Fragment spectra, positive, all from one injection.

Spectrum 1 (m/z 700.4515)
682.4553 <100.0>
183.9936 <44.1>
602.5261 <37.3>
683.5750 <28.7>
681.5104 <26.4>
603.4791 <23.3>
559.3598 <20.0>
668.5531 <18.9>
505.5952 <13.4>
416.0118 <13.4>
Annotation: Ion formula probably C37H67NO9P+. A better scan would help confirm this. RT 23.3 min.

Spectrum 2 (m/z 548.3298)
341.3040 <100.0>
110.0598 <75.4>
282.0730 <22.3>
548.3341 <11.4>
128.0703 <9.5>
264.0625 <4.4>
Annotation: Tentative formulas, best first: C25H52NNaO8P+, score 0.56; C29H46N3O7+, score 0.11. The first would be C25H52NO8P as [M+Na]+. Under C25H52NNaO8P+: fragment formulas: 341.3040 C21H41O3+, 128.0703 C6H10NO2+, 110.0598 C6H8NO+. RT 23.3 min.

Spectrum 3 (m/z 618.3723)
477.3216 <100.0> (C28H45O6+)
513.3601 <4.1>
475.9566 <4.1>
341.9902 <4.0>
Annotation: The ion is C31H57NO9P+. A better scan would help confirm this. Confidence 0.94. RT 23.4 min.

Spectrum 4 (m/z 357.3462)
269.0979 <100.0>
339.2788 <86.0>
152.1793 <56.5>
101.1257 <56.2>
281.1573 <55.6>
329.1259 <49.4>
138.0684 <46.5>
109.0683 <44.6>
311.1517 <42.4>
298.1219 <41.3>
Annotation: No annotation. RT 23.7 min.

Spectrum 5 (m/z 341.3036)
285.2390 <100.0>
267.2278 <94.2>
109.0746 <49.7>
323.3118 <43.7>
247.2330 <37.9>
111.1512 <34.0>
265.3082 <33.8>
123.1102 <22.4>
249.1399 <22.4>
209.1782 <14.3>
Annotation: The ion is C21H41O3+. A better scan would help confirm this. RT 23.8 min.

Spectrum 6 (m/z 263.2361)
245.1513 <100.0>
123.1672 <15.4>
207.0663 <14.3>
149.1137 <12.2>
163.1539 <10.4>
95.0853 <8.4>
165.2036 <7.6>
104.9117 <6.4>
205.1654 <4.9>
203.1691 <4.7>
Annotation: Ion formula probably C18H31O+. A better scan would help confirm this. Some main peaks are unassigned, so the spectrum may be mixed. RT 23.9 min.

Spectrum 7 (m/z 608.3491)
467.3354 <100.0> (C27H47O6+)
184.0730 <37.5> (C5H15NO4P+)
341.3042 <6.9> (C21H41O3+)
127.0388 <5.8> (C6H7O3+)
Annotation: Ion formula probably C29H55NO10P+. Confidence 0.53. RT 24.3 min.

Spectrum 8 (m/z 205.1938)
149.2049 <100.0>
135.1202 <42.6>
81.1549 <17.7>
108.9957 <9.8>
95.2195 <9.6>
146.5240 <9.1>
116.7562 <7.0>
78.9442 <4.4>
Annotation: Ion formula probably C15H25+. Some main peaks are unassigned, so the spectrum may be mixed. RT 24.4 min.

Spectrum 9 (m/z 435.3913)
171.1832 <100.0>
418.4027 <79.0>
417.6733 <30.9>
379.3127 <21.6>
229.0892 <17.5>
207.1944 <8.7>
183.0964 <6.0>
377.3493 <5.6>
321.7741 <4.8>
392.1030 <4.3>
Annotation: Ion formula probably C27H51N2O2+. A better scan would help confirm this. Some main peaks are unassigned, so the spectrum may be mixed. RT 24.5 min.

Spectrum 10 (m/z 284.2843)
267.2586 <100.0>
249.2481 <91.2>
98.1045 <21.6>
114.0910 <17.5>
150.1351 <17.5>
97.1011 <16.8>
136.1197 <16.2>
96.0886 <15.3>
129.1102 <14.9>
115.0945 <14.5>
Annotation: Mass differences fit NH3 to 267.2586, H2O + NH3 to 249.2481. RT 25.0 min.

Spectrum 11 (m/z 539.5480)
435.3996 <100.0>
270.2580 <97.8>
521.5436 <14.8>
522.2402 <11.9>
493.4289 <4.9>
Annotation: Ion formula probably C34H71N2O2+. A better scan would help confirm this. RT 25.9 min.

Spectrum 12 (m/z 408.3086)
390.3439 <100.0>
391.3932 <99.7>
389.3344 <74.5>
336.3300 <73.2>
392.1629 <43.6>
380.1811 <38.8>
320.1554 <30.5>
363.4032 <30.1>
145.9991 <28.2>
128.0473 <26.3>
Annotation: Ion formula probably C24H42NO4+. A better scan would help confirm this. RT 26.3 min.

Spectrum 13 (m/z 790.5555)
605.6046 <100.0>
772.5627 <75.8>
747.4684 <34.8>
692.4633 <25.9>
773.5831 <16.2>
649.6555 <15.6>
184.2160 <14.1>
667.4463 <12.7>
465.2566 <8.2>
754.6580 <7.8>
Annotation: Ion formula probably C42H81NO10P+. A better scan would help confirm this. RT 26.4 min.

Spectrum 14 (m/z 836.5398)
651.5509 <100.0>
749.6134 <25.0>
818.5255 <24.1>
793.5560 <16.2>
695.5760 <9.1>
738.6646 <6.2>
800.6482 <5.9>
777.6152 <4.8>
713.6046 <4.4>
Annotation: A weak lead: PS 40:6, C46H78NO10P, [M+H]+. A better scan would help confirm this. Confidence 0.66. RT 26.8 min.

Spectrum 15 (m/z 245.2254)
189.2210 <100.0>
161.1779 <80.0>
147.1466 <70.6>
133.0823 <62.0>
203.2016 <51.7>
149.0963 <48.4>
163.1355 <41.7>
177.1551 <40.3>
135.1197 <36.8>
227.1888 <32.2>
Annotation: The ion is C18H29+. A better scan would help confirm this. Some main peaks are unassigned, so the spectrum may be mixed. RT 26.9 min.

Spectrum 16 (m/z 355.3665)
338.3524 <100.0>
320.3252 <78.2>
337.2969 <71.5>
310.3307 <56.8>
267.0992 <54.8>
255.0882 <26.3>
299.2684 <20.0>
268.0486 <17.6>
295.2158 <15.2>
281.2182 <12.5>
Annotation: Reads as siloxane background ion. A better scan would help confirm this. Confidence 0.93. RT 26.9 min.

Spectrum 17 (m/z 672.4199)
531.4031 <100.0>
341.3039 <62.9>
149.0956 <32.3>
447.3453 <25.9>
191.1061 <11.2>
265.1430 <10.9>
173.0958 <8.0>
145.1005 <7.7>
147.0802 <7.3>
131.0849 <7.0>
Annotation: Mass differences fit C2H8NO4P to 531.4031. Tentative formulas, best first: C35H63NO9P+, score 0.51. Under C35H63NO9P+: assigned ions: 531.4031 C33H55O5+, 447.3453 C28H47O4+, 341.3039 C21H41O3+, 265.1430 C15H21O4+, 191.1061 C12H15O2+, 173.0958 C12H13O+, 149.0956 C10H13O+, 147.0802 C10H11O+, 145.1005 C11H13+, 131.0849 C10H11+. RT 27.5 min.

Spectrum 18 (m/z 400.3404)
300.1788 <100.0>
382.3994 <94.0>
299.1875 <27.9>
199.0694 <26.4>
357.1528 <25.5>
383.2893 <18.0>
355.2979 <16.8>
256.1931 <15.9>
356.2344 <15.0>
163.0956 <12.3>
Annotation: Ion formula probably C23H46NO4+. Some main peaks are unassigned, so the spectrum may be mixed. RT 27.9 min.

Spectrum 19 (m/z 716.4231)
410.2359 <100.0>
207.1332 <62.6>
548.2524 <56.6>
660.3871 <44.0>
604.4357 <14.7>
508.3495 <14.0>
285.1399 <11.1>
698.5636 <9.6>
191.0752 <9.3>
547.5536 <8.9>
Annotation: Tentative formulas, best first: C42H58N3O7+, score 0.21. RT 27.9 min.

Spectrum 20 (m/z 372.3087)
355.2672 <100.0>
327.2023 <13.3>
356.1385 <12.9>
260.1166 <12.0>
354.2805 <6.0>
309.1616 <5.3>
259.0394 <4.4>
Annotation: Ion formula probably C21H42NO4+. Some main peaks are unassigned, so the spectrum may be mixed. RT 27.9 min.

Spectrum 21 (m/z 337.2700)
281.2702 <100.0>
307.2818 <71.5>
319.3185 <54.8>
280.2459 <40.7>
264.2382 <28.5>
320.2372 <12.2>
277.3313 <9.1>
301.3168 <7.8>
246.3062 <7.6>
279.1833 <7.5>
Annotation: Ion formula probably C19H38NaO3+. Another ion of the same compound would help confirm this. Some main peaks are unassigned, so the spectrum may be mixed. RT 28.1 min.

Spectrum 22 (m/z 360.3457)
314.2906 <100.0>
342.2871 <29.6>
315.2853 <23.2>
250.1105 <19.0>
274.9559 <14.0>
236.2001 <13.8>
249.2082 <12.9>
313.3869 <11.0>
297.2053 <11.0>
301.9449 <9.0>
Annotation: The ion is C21H46NO3+. A better scan would help confirm this. Some main peaks are unassigned, so the spectrum may be mixed. RT 28.2 min.

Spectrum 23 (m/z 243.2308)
243.2309 <100.0> (C15H31O2+ (precursor))
103.0752 <42.0> (C5H11O2+)
117.0907 <18.5> (C6H13O2+)
95.0854 <11.1> (C7H11+)
131.1064 <8.7> (C7H15O2+)
97.1010 <8.6> (C7H13+)
101.0595 <7.6> (C5H9O2+)
109.1010 <7.4> (C8H13+)
159.1375 <7.3> (C9H19O2+ loss of C6H12)
173.1532 <6.9> (C10H21O2+ loss of C5H10)
Annotation: C15H31O2+; most likely C15H30O2 as [M+H]+. No structure assigned. Confidence 0.99. RT 28.2 min.
Structure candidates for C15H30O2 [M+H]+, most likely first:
- Methyl tetradecanoate, CCCCCCCCCCCCCC(=O)OC: 30%
- other: 70%

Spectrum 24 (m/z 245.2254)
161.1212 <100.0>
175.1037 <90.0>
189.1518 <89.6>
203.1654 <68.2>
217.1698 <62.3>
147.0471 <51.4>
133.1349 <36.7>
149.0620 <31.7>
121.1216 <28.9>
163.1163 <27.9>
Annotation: The ion is C18H29+. A better scan would help confirm this. Some main peaks are unassigned, so the spectrum may be mixed. RT 28.3 min.

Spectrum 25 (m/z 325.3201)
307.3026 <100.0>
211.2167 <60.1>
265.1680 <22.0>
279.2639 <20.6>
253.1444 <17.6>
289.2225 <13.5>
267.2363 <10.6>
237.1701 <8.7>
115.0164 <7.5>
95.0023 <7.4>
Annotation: Not annotated. RT 28.4 min.

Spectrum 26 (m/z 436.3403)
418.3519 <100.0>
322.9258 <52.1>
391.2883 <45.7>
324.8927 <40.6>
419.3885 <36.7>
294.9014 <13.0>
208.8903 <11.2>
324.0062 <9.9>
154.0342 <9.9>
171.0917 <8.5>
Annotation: By mass alone: 171.0917 C11H11N2+. RT 28.5 min.

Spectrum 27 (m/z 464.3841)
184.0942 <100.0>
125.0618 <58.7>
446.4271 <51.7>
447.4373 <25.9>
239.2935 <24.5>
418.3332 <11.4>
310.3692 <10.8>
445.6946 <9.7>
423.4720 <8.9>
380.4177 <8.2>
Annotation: The ion is C25H55NO4P+. A better scan would help confirm this. RT 28.6 min.

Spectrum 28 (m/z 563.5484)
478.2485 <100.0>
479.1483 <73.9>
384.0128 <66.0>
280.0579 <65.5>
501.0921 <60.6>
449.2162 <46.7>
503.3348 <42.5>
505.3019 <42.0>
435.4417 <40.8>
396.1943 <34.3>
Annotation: Ion formula probably C36H71N2O2+. Another ion of the same compound would help confirm this. Some main peaks are unassigned, so the spectrum may be mixed. RT 28.7 min.

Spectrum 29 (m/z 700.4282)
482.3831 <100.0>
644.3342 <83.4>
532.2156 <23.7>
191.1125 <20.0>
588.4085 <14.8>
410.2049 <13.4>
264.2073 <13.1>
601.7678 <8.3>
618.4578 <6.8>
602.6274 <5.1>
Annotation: Ion formula probably C42H58N3O6+. Another ion of the same compound would help confirm this. RT 29.4 min.

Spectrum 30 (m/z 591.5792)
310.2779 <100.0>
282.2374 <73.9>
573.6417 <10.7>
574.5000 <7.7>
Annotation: Ion formula probably C38H75N2O2+. A better scan would help confirm this. Some main peaks are unassigned, so the spectrum may be mixed. RT 29.7 min.

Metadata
Source: Mus musculus
Acquired on: LTQ Orbitrap Velos
Study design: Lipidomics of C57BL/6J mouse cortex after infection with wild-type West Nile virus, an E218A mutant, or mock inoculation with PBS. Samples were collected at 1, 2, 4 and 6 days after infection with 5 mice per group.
Run details: material: brain cortex; method: LC-MS/MS lipidomics, positive mode, C18 150 mm; time: 1 days; treatment: wild-type West Nile virus; extract: MPLEx chloroform/methanol, lipid phase; strain: C57BL/6J
Study: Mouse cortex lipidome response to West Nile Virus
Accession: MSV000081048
